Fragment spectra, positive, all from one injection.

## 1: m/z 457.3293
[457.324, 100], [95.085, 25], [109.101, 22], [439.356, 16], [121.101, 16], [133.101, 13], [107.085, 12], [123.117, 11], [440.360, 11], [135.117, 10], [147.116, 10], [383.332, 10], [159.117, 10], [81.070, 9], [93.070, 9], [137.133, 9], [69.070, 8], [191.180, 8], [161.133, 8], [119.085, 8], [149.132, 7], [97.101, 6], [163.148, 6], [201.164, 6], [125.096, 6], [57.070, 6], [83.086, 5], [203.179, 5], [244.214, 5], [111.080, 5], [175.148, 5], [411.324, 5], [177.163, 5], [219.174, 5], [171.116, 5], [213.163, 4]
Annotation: Neutral losses: CH2O2 to 411.324. By mass alone: 163.148 C12H19+, 161.133 C12H17+, 159.117 C12H15+, 149.132 C11H17+, 147.116 C11H15+, 137.133 C10H17+, 135.117 C10H15+, 133.101 C10H13+, 125.096 C8H13O+, 123.117 C9H15+, 121.101 C9H13+, 119.085 C9H11+, 111.080 C7H11O+, 109.101 C8H13+, 107.085 C8H11+, 97.101 C7H13+, 95.085 C7H11+, 93.070 C7H9+, 83.086 C6H11+, 81.070 C6H9+. RT = 6.8 min

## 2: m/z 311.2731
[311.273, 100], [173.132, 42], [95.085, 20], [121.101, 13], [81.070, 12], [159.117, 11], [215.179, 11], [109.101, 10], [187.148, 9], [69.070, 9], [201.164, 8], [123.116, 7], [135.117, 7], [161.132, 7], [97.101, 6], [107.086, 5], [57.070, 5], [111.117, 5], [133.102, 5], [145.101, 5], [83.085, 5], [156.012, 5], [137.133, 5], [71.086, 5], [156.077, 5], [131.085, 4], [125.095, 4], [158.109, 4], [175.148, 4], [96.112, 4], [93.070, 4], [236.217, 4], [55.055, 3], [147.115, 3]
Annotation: Ranked ion formulas (unconfirmed): C23H35+, score 0.89. Assuming C23H35+: fragment formulas: 215.179 C16H23+, 201.164 C15H21+, 187.148 C14H19+, 175.148 C13H19+, 173.132 C13H17+, 161.132 C12H17+, 159.117 C12H15+, 145.101 C11H13+, 137.133 C10H17+, 135.117 C10H15+, 133.102 C10H13+, 131.085 C10H11+, 123.116 C9H15+, 121.101 C9H13+, 111.117 C8H15+, 109.101 C8H13+, 107.086 C8H11+, 97.101 C7H13+, 95.085 C7H11+, 93.070 C7H9+, 83.085 C6H11+, 81.070 C6H9+, 71.086 C5H11+, 69.070 C5H9+, 57.070 C4H9+, 55.055 C4H7+. RT = 6.8 min

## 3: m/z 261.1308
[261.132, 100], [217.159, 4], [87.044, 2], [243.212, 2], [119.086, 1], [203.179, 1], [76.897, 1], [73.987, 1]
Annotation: Tentative composition C10H22NaO6+. This ion alone may not settle the call. RT = 6.8 min

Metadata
Species: Homo sapiens
Mass spectrometer: Q Exactive
Sample metadata: extract: ethanol-water (1:1); method: C18 reverse phase, positive ESI, Q Exactive; treatment: bacteriophage therapy with antibiotics; material: skin swab; clinical group: Staphylococcus aureus device infection; time: day 4
Project: Bacteriophage
Keywords: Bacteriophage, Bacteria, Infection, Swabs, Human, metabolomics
